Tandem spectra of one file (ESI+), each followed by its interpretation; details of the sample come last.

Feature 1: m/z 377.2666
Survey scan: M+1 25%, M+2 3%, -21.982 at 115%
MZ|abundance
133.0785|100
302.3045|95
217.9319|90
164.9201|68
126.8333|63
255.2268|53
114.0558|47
Ion formula C21H38NaO4+; adduct and structure open. This ion alone may not settle the call. Much of the strong signal is not assigned to this ion. Elutes at 2.4 min. CE 20.

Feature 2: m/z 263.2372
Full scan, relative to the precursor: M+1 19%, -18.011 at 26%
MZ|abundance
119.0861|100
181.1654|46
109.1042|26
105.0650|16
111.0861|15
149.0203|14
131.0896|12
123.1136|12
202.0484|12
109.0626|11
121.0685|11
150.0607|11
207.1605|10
Tentative composition C18H31O+. Possibly formed in the source. Much of the strong signal is not assigned to this ion. Elutes at 2.4 min. CE 20.

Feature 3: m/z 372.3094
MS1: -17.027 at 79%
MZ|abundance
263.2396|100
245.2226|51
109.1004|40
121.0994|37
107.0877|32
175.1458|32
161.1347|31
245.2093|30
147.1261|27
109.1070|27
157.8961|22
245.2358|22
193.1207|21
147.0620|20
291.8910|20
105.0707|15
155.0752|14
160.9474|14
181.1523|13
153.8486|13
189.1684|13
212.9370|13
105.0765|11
Tentative composition C21H42NO4+. Much of the strong signal is not assigned to this ion. Elutes at 2.4 min. CE 20.

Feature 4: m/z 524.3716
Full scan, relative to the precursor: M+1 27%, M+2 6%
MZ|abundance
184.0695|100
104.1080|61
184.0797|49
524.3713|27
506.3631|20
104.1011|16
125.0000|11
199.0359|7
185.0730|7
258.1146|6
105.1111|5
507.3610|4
Ion formula C26H55NO7P+; adduct and structure open. Elutes at 2.4 min. CE 20.

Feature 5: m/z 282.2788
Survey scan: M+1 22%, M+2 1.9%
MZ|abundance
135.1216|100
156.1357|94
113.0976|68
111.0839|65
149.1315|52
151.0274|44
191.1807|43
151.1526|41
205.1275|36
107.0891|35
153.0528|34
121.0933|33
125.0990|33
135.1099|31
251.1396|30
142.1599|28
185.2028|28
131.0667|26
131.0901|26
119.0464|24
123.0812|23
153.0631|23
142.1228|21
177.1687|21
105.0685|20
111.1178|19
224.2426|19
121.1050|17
Tentative composition C18H36NO+. Much of the strong signal is not assigned to this ion. Elutes at 2.6 min. CE 20.

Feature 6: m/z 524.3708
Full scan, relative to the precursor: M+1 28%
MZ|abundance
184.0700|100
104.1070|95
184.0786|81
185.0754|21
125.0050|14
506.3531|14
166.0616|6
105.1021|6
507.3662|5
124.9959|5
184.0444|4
Ion formula C26H55NO7P+; adduct and structure open. Elutes at 2.4 min. CE 20.

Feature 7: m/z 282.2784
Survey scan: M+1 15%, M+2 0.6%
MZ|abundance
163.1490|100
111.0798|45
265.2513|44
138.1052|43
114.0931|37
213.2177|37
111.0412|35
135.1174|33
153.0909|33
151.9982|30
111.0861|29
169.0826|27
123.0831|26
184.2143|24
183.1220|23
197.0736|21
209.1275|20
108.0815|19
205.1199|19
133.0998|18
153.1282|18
Tentative composition C18H36NO+. Much of the strong signal is not assigned to this ion. Elutes at 2.6 min. CE 20.

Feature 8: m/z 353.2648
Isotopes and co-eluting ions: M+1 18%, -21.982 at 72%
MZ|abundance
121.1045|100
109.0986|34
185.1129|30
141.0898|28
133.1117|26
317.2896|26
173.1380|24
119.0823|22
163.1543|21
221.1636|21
Ion formula C19H38NaO4+; adduct and structure open. This ion alone may not settle the call. Much of the strong signal is not assigned to this ion. Elutes at 2.6 min. CE 20.

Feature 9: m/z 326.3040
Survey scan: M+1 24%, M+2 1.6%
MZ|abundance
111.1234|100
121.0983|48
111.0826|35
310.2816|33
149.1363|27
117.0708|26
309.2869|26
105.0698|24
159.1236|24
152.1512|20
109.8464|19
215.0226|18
Ion formula C20H40NO2+; adduct and structure open. This scan alone may not settle the call. Much of the strong signal is not assigned to this ion. Elutes at 2.5 min. CE 20.

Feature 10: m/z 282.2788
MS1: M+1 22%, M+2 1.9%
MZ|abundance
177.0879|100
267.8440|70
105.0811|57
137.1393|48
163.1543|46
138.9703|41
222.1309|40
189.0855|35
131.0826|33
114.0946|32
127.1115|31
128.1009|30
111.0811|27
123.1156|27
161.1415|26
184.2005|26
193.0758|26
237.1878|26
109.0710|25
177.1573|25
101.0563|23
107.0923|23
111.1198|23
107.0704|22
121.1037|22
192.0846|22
Tentative composition C18H36NO+. Much of the strong signal is not assigned to this ion. Elutes at 2.6 min. CE 20.

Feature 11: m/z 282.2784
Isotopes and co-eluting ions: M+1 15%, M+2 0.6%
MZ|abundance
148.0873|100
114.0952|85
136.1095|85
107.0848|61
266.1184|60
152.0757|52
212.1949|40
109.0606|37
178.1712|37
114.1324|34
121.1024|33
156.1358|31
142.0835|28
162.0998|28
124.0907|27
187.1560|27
Tentative composition C18H36NO+. This scan alone may not settle the call. Much of the strong signal is not assigned to this ion. Elutes at 2.6 min. CE 20.

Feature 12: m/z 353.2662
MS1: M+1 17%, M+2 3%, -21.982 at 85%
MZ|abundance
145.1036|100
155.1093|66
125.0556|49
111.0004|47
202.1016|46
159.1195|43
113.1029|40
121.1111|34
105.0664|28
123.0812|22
Tentative composition C19H38NaO4+. This ion alone may not settle the call. Much of the strong signal is not assigned to this ion. Elutes at 2.6 min. CE 20.

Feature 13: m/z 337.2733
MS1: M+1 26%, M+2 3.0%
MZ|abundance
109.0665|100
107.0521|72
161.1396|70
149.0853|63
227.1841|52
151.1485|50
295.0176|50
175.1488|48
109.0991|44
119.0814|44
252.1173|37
Tentative composition C21H37O3+. Much of the strong signal is not assigned to this ion. Elutes at 2.4 min. CE 20.

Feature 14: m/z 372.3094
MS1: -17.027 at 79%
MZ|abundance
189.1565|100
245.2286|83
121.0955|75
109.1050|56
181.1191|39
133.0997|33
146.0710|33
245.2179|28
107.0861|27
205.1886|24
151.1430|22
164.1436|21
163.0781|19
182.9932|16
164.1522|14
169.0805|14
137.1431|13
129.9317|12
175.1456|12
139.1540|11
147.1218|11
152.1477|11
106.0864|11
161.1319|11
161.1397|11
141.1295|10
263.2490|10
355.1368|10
Tentative composition C21H42NO4+. This ion alone may not settle the call. Much of the strong signal is not assigned to this ion. Elutes at 2.4 min. CE 20.

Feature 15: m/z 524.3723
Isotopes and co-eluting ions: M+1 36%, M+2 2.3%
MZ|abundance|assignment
184.0745|100|
104.1108|36|
524.3711|34|C26H55NO7P+ precursor
104.1052|23|
506.3575|10|C26H53NO6P+
125.0038|10|
506.3374|8|
124.9959|6|
142.0639|5|
507.3716|4|
Ion formula C26H55NO7P+; adduct and structure open. Class: Glycerophospholipids. This scan alone may not settle the call. (p = 0.98). Elutes at 2.4 min. CE 20.

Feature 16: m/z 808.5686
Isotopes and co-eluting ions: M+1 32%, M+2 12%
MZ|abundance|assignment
184.0732|100|C5H15NO4P+
808.5668|15|C42H83NO11P+ precursor
650.4155|6|
185.0805|5|C9H13O4+
690.4617|5|
Tentatively CCCCCCCCCCCCCCCC(=O)OCC(COP(=O)([O-])OCC[N+](C)(C)C)OC(=O)CCCCCCCC1OOC(CCCCCCCC)O1 or a related isomer (C42H82NO11P, [M+H]+). (p = 0.52). Elutes at 2.5 min. CE 20.

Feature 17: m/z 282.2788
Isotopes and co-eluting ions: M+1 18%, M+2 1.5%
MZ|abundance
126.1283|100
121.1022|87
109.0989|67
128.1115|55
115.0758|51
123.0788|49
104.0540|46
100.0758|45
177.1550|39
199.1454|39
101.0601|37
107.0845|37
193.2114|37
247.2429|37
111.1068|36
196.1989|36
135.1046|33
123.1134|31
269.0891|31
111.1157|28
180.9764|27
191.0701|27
Tentative composition C18H36NO+. Much of the strong signal is not assigned to this ion. Elutes at 2.6 min. CE 20.

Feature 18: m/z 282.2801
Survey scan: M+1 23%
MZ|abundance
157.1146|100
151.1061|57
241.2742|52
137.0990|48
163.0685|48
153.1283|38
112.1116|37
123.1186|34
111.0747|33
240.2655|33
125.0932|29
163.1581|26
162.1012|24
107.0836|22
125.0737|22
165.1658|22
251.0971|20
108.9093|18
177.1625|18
Tentative composition C18H36NO+. This scan alone may not settle the call. Much of the strong signal is not assigned to this ion. Elutes at 2.5 min. CE 20.

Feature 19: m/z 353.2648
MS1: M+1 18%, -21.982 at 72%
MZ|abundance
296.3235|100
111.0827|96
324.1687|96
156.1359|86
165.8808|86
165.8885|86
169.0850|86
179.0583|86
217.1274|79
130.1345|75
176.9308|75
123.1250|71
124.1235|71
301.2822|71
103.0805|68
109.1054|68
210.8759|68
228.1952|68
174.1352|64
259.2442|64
Tentative composition C19H38NaO4+. This ion alone may not settle the call. Much of the strong signal is not assigned to this ion. Elutes at 2.6 min. CE 20.

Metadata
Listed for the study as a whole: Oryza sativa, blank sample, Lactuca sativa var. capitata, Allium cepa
MS platform: Waters Xevo G2 Q-Tof
Sample: cultivar: Rokujo oomugi; tissue: seed; organism: Hordeum vulgare
Study: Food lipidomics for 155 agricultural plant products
